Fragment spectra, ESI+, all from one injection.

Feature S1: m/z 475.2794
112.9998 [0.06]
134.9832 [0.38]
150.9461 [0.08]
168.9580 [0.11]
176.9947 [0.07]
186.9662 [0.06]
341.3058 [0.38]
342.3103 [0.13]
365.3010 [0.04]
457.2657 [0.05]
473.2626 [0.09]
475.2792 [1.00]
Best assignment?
Ion formula C22H45NaO7P+; adduct and structure open. A better scan would help confirm this. Retention time: 434 s.

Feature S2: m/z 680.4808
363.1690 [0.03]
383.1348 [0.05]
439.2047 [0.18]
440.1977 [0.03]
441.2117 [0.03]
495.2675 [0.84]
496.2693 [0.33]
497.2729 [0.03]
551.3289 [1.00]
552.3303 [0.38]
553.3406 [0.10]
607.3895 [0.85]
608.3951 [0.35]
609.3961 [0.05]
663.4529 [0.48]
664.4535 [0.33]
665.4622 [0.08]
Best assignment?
Mass differences fit NH3 to 663.4529. Peaks explained: 663.4529 C42H64O4P+, 607.3895 C38H56O4P+, 551.3289 C34H48O4P+, 495.2675 C30H40O4P+, 439.2047 C26H32O4P+. [M+NH4]+ of C42H63O4P, probably Tris(2,4-di-tert-butylphenyl)phosphate, CC(C)(C)c1ccc(OP(=O)(Oc2ccc(C(C)(C)C)cc2C(C)(C)C)Oc2ccc(C(C)(C)C)cc2C(C)(C)C)c(C(C)(C)C)c1. Class: Organic phosphoric acids and derivatives. Estimated probability 0.80. Retention time: 627 s.
Chance of each structure for C42H63O4P [M+NH4]+: Tris(2,4-di-tert-butylphenyl)phosphate, CC(C)(C)c1ccc(OP(=O)(Oc2ccc(C(C)(C)C)cc2C(C)(C)C)Oc2ccc(C(C)(C)C)cc2C(C)(C)C)c(C(C)(C)C)c1, p=0.80; none of these, p=0.20

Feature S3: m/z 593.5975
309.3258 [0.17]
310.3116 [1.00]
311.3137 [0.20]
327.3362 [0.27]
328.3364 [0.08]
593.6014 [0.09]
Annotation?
Fragment formulas: 327.3362 C20H43N2O+, 310.3116 C20H40NO+, 309.3258 C20H41N2+. Likely CCCCCCCCCCCCCCCCCC(=O)NCCNC(=O)CCCCCCCCCCCCCCCCC or a close isomer (C38H76N2O2, [M+H]+). Class: Fatty Acyls. Estimated probability 0.75. Retention time: 634 s.
Chance of each structure for C38H76N2O2 [M+H]+: CCCCCCCCCCCCCCCCCC(=O)NCCNC(=O)CCCCCCCCCCCCCCCCC, p=0.75; none of these, p=0.25

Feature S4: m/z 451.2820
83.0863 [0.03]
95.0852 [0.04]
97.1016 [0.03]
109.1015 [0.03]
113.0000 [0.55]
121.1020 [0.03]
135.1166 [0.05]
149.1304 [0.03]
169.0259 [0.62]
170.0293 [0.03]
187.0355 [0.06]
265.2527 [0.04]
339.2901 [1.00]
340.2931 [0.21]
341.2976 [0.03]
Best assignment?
Fragments: 339.2901 C21H39O3+, 265.2527 C18H33O+, 169.0259 C4H10O5P+, 135.1166 C10H15+, 113.0000 CH6O4P+. Tentatively CCCCCCCCC=CCCCCCCCC(=O)OCC(O)COP(=O)(O)OC or a related isomer (C22H43O7P, [M+H]+). Class: Glycerophospholipids. Estimated probability 0.63. Retention time: 407 s.
Chance of each structure for C22H43O7P [M+H]+: CCCCCCCCC=CCCCCCCCC(=O)OCC(O)COP(=O)(O)OC, p=0.63; CCCCCCCCC=CCCCCCCCC(=O)OC(CO)COP(=O)(O)OC, p=0.08; none of these, p=0.29

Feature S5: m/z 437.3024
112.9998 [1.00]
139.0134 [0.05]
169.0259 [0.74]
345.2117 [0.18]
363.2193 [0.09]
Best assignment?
Best ion formula, uncertain: C22H46O6P+. This ion alone may not settle the call. Estimated probability 0.59. Retention time: 462 s.

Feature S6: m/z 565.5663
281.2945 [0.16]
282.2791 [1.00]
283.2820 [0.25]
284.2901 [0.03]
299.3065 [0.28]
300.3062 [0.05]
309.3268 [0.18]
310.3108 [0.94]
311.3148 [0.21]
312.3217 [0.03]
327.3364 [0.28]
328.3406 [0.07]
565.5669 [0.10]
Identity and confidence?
Likely N-[2-(hexadecanoylamino)ethyl]octadecanamide, CCCCCCCCCCCCCCCCCC(=O)NCCNC(=O)CCCCCCCCCCCCCCC or a close isomer (C36H72N2O2, [M+H]+). Class: Fatty Acyls. Estimated probability 0.73. Retention time: 607 s.
Chance of each structure for C36H72N2O2 [M+H]+: N-[2-(hexadecanoylamino)ethyl]octadecanamide, CCCCCCCCCCCCCCCCCC(=O)NCCNC(=O)CCCCCCCCCCCCCCC, p=0.73; none of these, p=0.27

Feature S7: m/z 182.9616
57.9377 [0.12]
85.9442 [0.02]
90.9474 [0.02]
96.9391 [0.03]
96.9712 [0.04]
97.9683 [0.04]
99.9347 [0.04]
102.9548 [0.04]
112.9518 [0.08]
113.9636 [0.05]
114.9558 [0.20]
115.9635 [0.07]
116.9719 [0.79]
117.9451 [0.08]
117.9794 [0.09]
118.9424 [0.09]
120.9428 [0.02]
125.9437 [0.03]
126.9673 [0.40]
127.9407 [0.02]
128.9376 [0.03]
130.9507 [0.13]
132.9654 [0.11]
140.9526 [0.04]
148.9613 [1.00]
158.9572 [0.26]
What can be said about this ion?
Reads as inorganic or metal-containing ion. Estimated probability 0.80. Retention time: 733 s.

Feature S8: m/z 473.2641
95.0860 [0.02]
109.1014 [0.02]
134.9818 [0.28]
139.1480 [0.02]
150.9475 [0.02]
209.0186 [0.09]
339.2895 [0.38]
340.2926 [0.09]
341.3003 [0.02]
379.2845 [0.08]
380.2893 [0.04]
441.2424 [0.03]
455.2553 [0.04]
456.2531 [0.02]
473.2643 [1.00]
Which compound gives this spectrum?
Peaks explained: 455.2553 C22H41NaO6P+, 339.2895 C21H39O3+, 209.0186 C4H11NaO6P+, 134.9818 CH5NaO4P+. Tentatively CCCCCCCCC=CCCCCCCCC(=O)OCC(O)COP(=O)(O)OC or a related isomer (C22H43O7P, [M+Na]+). Class: Glycerophospholipids. Estimated probability 0.57. Retention time: 407 s.
Chance of each structure for C22H43O7P [M+Na]+: CCCCCCCCC=CCCCCCCCC(=O)OCC(O)COP(=O)(O)OC, p=0.57; CCCCCCCCC=CCCCCCCCC(=O)OC(CO)COP(=O)(O)OC, p=0.11; none of these, p=0.32

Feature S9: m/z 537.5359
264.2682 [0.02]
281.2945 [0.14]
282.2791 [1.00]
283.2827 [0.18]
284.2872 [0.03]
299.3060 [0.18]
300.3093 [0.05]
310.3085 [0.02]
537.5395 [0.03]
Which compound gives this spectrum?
Fragment formulas: 299.3060 C18H39N2O+, 282.2791 C18H36NO+. Tentatively N-[2-(hexadecanoylamino)ethyl]hexadecanamide, CCCCCCCCCCCCCCCC(=O)NCCNC(=O)CCCCCCCCCCCCCCC or a related isomer (C34H68N2O2, [M+H]+). Class: Fatty Acyls. Estimated probability 0.68. Retention time: 586 s.
Chance of each structure for C34H68N2O2 [M+H]+: N-[2-(hexadecanoylamino)ethyl]hexadecanamide, CCCCCCCCCCCCCCCC(=O)NCCNC(=O)CCCCCCCCCCCCCCC, p=0.68; none of these, p=0.32

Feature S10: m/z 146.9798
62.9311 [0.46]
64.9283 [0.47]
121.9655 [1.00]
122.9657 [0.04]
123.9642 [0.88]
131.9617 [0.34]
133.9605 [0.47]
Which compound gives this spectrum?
Reads as inorganic or metal-containing ion. Estimated probability 0.80. Retention time: 730 s.

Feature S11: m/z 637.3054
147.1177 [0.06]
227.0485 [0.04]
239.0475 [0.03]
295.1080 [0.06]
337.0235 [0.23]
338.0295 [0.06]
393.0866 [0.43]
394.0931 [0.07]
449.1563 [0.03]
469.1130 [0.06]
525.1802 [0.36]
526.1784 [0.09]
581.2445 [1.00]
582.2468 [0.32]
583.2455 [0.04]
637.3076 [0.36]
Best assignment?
Mass differences fit C4H8 to 581.2445. Main product ions: 581.2445 C29H43O8P2+, 525.1802 C25H35O8P2+, 393.0866 C15H23O8P2+, 337.0235 C11H15O8P2+. Best ion formula, uncertain: C33H51O8P2+. Estimated probability 0.58. Retention time: 476 s.
Chance of each structure for C33H50O8P2 [M+H]+: CC(C)(C)c1ccc(OP2(=O)OCC3(CO2)COP(=O)(Oc2ccc(C(C)(C)C)cc2C(C)(C)C)OC3)c(C(C)(C)C)c1, p=0.47; none of these, p=0.53

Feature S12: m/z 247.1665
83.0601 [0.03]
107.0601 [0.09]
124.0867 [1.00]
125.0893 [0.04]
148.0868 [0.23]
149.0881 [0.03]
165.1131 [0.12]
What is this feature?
Main product ions: 165.1131 C8H13N4+, 148.0868 C8H10N3+. Best ion formula, uncertain: C12H19N6+. Estimated probability 0.74. Retention time: 730 s.

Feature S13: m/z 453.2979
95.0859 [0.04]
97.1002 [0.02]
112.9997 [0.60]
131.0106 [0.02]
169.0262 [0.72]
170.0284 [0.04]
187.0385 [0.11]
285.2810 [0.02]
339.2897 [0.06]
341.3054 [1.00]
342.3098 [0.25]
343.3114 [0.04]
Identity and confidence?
Fragments: 341.3054 C21H41O3+, 169.0262 C4H10O5P+, 112.9997 CH6O4P+. Tentatively CCCCCCCCCCCCCCCCCC(=O)OCC(O)COP(=O)(O)OC or a related isomer (C22H45O7P, [M+H]+). Class: Glycerophospholipids. Estimated probability 0.67. Retention time: 436 s.
Chance of each structure for C22H45O7P [M+H]+: CCCCCCCCCCCCCCCCCC(=O)OCC(O)COP(=O)(O)OC, p=0.67; CCCCCCCCCCCCCCCCCC(=O)OC(CO)COP(=O)(O)OC (in silico), p=0.03; none of these, p=0.30

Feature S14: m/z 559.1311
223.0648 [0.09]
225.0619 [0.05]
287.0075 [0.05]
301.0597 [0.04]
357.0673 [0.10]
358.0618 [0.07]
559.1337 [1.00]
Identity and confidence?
Reads as siloxane background ion. A better scan would help confirm this. Estimated probability 0.93. Retention time: 496 s.

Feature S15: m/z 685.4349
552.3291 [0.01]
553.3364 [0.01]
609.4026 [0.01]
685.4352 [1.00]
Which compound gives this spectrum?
Best ion formula, uncertain: C42H63NaO4P+. This ion alone may not settle the call. Retention time: 627 s.

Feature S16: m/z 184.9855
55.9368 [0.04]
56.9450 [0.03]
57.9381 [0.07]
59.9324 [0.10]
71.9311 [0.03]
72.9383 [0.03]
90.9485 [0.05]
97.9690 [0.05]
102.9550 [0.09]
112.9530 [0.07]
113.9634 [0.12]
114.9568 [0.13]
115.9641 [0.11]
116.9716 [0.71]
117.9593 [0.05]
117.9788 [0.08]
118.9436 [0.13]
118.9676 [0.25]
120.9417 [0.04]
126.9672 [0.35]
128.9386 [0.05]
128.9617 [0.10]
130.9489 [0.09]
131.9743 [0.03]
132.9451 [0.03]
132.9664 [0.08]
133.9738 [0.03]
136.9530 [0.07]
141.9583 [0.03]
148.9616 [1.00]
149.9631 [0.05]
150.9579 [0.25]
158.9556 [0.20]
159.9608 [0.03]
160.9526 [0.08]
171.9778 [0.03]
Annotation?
Reads as inorganic or metal-containing ion. Estimated probability 0.80. Retention time: 734 s.

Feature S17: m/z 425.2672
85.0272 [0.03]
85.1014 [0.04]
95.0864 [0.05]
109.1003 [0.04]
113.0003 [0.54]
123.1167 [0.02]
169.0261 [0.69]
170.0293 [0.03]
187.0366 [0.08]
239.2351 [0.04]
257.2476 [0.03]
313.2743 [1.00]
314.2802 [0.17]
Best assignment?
Main product ions: 313.2743 C19H37O3+, 187.0366 C4H12O6P+, 169.0261 C4H10O5P+, 113.0003 CH6O4P+. Tentatively CCCCCCCCCCCCCCCC(=O)OCC(O)COP(=O)(O)OC or a related isomer (C20H41O7P, [M+H]+). Class: Glycerophospholipids. Estimated probability 0.62. Retention time: 399 s.
Chance of each structure for C20H41O7P [M+H]+: CCCCCCCCCCCCCCCC(=O)OCC(O)COP(=O)(O)OC, p=0.62; CCCCCCCCCCCCCCCC(=O)OC(CO)COP(=O)(O)OC (in silico), p=0.05; none of these, p=0.33

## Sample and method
Species: Homo sapiens
Instrument: impact
Sample: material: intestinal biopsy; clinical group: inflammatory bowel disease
